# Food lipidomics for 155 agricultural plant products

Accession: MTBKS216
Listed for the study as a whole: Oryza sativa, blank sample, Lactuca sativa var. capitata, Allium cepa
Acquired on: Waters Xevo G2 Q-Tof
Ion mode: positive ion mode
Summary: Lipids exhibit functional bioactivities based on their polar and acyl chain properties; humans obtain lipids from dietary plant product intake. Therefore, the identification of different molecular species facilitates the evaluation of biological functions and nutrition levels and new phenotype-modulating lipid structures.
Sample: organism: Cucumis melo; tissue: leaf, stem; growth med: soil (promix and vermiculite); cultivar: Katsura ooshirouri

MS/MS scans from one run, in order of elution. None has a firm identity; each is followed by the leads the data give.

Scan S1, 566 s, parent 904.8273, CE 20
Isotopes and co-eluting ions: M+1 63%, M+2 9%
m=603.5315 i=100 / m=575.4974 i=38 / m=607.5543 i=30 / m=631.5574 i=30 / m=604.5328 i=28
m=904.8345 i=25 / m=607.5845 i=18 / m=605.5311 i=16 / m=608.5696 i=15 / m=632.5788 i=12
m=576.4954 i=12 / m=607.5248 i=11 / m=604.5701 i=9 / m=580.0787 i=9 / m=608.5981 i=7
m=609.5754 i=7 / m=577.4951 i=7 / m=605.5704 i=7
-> Best ion formula, uncertain: C57H110NO6+. A better scan would help confirm this.

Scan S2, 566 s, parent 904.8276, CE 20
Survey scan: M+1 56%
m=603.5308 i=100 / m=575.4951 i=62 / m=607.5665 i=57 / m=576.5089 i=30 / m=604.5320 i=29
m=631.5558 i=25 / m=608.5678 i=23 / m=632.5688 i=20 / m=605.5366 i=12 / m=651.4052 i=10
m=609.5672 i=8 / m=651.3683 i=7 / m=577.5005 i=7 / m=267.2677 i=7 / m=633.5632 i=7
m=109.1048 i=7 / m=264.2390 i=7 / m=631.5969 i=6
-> Best ion formula, uncertain: C57H110NO6+. A better scan would help confirm this.

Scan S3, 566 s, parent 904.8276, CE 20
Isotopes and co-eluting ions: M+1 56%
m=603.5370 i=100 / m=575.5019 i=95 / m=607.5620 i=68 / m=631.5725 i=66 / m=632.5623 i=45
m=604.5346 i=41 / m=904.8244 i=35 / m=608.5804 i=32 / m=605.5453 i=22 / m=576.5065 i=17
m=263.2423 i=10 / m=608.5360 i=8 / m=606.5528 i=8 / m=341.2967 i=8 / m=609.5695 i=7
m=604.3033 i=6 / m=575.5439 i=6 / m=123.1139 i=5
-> Ion formula C57H110NO6+; adduct and structure open. Class: Glycerolipids. A better scan would help confirm this.

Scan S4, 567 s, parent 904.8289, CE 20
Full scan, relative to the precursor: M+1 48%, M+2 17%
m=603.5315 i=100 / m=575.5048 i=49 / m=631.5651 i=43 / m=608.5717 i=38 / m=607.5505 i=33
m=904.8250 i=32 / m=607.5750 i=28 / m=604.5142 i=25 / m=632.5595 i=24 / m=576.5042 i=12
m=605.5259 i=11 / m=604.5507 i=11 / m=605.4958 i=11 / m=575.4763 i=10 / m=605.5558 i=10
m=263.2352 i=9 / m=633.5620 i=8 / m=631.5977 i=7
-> Ion formula C57H110NO6+; adduct and structure open. A better scan would help confirm this.

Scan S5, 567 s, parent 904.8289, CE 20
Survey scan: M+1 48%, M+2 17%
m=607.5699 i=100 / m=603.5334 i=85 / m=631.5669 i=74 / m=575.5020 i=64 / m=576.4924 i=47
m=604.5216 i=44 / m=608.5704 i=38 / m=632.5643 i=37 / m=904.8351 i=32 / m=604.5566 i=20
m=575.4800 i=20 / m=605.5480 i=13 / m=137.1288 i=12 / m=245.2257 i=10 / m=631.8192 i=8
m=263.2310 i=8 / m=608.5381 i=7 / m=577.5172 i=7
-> Ion formula C57H110NO6+; adduct and structure open. A better scan would help confirm this.

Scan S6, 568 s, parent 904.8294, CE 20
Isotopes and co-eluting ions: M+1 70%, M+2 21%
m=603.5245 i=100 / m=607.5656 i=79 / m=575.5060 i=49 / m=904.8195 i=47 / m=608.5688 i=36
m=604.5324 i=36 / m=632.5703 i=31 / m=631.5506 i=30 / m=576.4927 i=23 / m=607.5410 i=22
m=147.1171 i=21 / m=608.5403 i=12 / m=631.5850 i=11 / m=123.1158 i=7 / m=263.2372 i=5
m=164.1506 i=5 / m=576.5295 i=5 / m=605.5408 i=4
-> Best ion formula, uncertain: C57H110NO6+. A better scan would help confirm this.

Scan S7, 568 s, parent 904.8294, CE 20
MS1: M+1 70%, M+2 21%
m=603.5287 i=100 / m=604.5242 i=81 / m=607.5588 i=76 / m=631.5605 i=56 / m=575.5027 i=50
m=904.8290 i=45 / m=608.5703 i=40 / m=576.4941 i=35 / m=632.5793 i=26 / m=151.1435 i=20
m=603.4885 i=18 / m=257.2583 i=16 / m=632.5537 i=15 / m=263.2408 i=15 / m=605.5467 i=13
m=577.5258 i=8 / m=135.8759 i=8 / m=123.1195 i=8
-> Best ion formula, uncertain: C57H110NO6+. A better scan would help confirm this.

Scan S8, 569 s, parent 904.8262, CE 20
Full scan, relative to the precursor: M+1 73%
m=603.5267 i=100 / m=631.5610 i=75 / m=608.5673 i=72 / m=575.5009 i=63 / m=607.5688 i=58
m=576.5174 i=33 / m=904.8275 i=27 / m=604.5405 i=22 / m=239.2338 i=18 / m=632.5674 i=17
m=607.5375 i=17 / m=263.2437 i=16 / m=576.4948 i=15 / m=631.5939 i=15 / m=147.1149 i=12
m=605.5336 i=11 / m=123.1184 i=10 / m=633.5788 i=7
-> Ion formula C57H110NO6+; adduct and structure open. A better scan would help confirm this.

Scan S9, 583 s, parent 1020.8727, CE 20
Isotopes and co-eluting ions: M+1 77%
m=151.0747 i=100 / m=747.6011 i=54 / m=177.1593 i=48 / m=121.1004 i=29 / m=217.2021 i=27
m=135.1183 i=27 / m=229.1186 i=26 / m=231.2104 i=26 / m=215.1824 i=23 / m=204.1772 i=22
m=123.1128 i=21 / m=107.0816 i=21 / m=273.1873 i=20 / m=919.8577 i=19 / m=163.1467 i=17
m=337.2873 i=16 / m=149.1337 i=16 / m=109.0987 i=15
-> Small ions: 107.0816 C3H11N2O2+. No confident formula. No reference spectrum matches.

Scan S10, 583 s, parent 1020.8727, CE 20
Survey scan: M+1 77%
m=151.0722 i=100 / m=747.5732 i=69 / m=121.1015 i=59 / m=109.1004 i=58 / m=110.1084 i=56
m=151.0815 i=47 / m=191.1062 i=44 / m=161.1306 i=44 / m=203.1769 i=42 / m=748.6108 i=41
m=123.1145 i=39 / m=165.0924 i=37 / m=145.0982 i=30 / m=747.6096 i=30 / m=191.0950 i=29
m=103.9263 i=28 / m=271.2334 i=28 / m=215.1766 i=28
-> Small ions: 109.1004 C8H13+. No confident formula. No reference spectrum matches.

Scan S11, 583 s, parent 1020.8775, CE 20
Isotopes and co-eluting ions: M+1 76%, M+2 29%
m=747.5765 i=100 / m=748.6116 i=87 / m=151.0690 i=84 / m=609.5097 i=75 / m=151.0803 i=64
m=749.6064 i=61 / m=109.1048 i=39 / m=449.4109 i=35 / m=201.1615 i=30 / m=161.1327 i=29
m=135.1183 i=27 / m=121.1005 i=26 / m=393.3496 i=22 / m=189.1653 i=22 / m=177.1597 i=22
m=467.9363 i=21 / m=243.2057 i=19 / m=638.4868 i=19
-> Small ions: 161.1327 C12H17+. No confident formula. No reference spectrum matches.

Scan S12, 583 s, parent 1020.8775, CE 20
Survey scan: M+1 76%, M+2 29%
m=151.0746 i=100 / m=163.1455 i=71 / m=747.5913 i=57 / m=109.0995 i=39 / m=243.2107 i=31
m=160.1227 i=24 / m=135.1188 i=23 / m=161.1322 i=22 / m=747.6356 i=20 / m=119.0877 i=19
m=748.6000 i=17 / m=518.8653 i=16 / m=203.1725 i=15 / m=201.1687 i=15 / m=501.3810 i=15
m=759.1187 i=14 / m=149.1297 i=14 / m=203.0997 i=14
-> Small ions: 161.1322 C12H17+. No confident formula. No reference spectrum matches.

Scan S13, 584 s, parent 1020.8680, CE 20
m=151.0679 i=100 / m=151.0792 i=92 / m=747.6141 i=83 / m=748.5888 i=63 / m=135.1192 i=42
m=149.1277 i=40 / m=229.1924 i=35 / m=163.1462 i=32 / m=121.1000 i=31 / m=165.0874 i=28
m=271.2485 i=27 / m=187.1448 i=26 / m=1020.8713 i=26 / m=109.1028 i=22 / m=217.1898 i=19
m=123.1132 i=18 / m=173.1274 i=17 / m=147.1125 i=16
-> Small ions: 149.1277 C6H17N2O2+, 147.1125 C6H15N2O2+. No confident formula. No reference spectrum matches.

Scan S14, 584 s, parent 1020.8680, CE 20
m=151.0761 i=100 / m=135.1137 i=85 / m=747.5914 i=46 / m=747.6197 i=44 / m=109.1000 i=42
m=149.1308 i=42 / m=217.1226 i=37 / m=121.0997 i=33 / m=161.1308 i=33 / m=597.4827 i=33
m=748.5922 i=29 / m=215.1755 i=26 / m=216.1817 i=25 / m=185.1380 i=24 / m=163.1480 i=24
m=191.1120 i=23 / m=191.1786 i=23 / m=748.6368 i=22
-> Small ions: 163.1480 C12H19+, 151.0761 C9H11O2+. No confident formula. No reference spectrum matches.

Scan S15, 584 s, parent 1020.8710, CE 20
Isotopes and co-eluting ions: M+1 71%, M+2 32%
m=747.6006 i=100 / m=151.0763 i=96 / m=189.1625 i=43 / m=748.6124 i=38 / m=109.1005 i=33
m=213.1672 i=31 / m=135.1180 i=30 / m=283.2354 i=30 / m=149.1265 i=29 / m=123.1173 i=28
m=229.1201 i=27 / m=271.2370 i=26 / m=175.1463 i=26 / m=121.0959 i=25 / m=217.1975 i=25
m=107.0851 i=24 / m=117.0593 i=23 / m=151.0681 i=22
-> Small ions: 123.1173 C9H15+, 109.1005 C8H13+, 107.0851 C8H11+. No confident formula. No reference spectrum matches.
